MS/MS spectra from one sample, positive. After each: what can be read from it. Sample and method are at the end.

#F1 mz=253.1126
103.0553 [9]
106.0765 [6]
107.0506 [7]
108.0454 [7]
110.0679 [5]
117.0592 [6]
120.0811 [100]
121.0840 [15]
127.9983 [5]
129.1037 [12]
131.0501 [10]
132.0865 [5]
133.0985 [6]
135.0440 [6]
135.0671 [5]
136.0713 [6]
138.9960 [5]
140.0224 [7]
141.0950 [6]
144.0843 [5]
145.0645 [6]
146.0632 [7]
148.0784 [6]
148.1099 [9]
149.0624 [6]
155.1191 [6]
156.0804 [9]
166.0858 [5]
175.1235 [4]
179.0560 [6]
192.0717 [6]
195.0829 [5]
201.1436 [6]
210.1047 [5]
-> Low-mass fragments fit 120.0811 C8H10N+. Possible markers: 120.0811 (phenylalanine immonium). Retention time: 892 s.

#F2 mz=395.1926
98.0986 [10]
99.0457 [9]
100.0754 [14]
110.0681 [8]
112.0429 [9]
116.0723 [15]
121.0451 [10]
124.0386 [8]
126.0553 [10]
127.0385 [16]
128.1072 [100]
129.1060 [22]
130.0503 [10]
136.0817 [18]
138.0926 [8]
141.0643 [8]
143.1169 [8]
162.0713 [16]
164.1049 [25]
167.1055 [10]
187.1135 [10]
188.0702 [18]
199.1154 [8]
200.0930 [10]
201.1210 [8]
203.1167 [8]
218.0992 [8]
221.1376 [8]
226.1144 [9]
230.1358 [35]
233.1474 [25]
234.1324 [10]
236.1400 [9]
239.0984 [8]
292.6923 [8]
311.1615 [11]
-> Low-mass fragments fit 138.0926 C8H12NO+, 99.0457 C5H7O2+. Retention time: 942 s.

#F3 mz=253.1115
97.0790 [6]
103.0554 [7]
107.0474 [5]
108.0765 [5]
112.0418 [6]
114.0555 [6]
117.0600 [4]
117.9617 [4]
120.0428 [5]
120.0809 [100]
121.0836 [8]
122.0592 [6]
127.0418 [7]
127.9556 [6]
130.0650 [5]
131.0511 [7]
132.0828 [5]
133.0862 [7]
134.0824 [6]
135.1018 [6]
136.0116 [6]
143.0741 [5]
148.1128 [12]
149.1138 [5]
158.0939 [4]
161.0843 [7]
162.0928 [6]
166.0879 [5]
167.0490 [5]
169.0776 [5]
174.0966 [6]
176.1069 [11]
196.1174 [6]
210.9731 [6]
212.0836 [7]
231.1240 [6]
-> Formula candidates: C13H18ClN2O+ 0.42. Low-mass fragments fit 148.1128 C10H14N+, 135.1018 C6H15O3+. Retention time: 894 s.

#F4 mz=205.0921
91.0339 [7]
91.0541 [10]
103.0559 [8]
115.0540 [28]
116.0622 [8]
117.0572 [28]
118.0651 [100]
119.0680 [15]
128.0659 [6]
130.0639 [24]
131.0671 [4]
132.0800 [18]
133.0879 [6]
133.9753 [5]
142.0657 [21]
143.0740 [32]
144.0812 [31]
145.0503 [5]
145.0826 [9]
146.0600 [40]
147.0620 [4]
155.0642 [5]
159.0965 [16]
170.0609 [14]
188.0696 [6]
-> Low-mass fragments fit 144.0812 C10H10N+. Retention time: 916 s.

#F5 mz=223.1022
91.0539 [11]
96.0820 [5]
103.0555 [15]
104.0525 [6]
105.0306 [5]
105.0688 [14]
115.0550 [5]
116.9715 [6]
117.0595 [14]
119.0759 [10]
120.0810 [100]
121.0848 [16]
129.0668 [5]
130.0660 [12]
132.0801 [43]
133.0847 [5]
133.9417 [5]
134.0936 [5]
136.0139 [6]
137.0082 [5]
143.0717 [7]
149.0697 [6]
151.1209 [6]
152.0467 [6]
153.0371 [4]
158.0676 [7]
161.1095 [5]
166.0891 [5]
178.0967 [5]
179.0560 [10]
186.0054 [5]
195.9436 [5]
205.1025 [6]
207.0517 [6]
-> Formula candidates: C10H15N4S+ 0.48. Low-mass fragments fit 130.0660 C9H8N+, 120.0810 C8H10N+, 96.0820 C6H10N+. Possible markers: 120.0810 (phenylalanine immonium). Retention time: 899 s.

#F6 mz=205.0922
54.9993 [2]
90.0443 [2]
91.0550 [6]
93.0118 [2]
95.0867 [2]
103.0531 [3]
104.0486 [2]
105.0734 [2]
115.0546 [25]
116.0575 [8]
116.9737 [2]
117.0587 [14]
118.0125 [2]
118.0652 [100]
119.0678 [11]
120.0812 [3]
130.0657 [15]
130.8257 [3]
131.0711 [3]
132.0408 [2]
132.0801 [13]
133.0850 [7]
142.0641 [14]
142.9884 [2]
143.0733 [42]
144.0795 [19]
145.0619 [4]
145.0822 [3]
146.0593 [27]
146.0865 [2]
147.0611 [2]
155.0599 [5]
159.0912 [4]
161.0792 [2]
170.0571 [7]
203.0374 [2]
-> Low-mass fragments fit 130.0657 C9H8N+. Retention time: 920 s.

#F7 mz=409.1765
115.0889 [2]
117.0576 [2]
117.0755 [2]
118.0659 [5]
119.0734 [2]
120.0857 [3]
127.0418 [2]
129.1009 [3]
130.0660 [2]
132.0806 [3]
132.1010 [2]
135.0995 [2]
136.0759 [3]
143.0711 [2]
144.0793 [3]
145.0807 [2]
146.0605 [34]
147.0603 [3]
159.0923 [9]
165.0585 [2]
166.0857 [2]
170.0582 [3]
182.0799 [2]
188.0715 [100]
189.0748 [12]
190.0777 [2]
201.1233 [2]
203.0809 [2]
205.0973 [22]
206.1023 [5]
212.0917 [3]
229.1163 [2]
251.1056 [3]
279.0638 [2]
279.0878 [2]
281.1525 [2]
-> Formula candidates: C23H25N2O5+ 0.13. Retention time: 939 s.

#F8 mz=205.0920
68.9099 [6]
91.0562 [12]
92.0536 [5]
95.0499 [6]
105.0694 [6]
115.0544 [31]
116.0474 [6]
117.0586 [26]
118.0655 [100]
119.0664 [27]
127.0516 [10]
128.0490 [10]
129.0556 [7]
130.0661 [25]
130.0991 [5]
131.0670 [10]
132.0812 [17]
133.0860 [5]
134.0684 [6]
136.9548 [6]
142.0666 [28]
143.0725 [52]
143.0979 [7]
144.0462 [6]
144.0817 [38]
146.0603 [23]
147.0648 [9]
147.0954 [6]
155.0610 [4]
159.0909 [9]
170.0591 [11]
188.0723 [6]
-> Low-mass fragments fit 144.0817 C10H10N+, 132.0812 C9H10N+, 130.0661 C9H8N+. Possible markers: 130.0661 (indole methylene). Retention time: 876 s.

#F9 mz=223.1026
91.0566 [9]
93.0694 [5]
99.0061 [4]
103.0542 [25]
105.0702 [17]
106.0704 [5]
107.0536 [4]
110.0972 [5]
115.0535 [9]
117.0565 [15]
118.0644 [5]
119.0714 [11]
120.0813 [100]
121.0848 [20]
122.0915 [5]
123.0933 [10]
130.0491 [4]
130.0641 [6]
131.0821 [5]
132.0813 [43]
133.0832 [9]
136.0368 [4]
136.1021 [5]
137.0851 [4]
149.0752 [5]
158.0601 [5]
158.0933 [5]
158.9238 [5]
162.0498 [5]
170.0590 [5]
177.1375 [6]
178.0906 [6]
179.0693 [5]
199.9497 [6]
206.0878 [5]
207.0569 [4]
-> Formula candidates: C10H15N4S+ 0.22. Low-mass fragments fit 132.0813 C9H10N+, 123.0933 C7H11N2+, 120.0813 C8H10N+. Possible markers: 120.0813 (phenylalanine immonium). Retention time: 900 s.

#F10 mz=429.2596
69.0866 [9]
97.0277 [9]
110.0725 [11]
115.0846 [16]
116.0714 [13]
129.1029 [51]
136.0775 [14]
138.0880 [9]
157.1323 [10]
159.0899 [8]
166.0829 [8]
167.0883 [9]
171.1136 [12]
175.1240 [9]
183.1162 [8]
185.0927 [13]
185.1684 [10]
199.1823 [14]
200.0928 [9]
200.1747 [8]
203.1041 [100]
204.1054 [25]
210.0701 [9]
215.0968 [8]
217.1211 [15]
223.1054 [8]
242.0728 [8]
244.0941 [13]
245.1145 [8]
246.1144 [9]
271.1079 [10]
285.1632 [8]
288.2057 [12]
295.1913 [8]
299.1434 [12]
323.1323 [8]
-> Low-mass fragments fit 116.0714 C5H10NO2+. Retention time: 896 s.

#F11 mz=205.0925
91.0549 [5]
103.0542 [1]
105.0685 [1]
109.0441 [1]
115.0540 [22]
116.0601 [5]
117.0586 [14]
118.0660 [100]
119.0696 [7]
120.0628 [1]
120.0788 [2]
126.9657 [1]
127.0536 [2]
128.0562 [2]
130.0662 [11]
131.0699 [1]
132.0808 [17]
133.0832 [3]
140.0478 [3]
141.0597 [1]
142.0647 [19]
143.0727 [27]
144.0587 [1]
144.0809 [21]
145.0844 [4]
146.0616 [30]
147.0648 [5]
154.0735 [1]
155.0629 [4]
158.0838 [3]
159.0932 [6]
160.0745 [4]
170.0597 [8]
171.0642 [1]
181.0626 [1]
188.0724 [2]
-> Low-mass fragments fit 144.0809 C10H10N+. Retention time: 923 s.

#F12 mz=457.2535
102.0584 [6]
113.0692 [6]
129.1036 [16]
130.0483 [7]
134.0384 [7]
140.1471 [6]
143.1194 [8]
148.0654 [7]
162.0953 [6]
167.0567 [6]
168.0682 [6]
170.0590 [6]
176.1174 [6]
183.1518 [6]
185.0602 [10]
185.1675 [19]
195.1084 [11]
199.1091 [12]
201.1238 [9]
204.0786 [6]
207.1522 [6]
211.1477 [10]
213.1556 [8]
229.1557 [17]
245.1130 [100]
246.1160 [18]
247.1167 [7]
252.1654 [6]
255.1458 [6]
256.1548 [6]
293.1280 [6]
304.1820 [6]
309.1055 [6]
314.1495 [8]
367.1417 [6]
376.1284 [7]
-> Low-mass fragments fit 143.1194 C7H15N2O+, 129.1036 C6H13N2O+. Retention time: 905 s.

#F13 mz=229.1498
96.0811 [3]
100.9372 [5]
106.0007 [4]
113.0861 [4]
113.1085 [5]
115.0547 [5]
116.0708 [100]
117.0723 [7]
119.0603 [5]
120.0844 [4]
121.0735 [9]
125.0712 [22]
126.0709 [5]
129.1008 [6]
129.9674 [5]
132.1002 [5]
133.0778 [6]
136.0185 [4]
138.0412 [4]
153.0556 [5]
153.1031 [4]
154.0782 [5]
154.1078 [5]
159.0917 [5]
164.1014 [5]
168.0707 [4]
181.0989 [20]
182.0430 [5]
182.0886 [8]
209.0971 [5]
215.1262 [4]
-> Low-mass fragments fit 113.1085 C6H13N2+. Retention time: 881 s.

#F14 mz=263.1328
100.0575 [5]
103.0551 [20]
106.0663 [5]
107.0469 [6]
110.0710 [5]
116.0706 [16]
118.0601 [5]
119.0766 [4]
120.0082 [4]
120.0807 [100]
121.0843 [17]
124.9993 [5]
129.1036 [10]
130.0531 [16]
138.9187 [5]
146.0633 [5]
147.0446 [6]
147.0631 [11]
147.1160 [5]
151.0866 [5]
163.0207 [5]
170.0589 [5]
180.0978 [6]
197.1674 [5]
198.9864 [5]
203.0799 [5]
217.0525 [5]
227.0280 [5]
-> Low-mass fragments fit 116.0706 C5H10NO2+, 103.0551 C8H7+. Retention time: 935 s.

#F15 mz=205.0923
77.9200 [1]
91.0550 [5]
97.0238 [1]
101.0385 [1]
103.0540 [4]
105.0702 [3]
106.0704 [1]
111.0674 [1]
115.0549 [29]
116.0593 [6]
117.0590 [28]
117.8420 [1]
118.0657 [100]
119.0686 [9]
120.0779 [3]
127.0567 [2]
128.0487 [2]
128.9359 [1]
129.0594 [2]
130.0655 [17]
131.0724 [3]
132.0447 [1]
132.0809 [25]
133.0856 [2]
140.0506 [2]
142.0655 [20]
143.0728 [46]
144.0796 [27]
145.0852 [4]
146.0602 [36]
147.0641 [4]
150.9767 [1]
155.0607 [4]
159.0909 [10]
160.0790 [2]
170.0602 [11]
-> Low-mass fragments fit 132.0809 C9H10N+, 130.0655 C9H8N+. Possible markers: 130.0655 (indole methylene). Retention time: 926 s.

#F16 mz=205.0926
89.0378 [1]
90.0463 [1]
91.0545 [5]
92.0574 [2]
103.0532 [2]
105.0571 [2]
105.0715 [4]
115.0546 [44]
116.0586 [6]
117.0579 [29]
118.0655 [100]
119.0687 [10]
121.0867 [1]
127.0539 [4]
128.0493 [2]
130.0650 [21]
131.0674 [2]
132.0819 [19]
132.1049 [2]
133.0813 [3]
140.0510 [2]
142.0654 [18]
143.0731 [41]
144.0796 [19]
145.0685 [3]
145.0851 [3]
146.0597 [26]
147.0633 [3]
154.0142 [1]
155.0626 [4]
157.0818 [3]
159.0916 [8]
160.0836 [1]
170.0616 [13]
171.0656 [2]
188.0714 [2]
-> No confident match or formula. Retention time: 945 s.

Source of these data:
Sample origin: Pseudomonas aeruginosa
MS platform: maXis
Preparation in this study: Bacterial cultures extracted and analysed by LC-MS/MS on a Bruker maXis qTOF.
Strain: PAO1
Genotype: wild type
Data set: Paeruginosa PAO1 - PhzF2 metabolomics
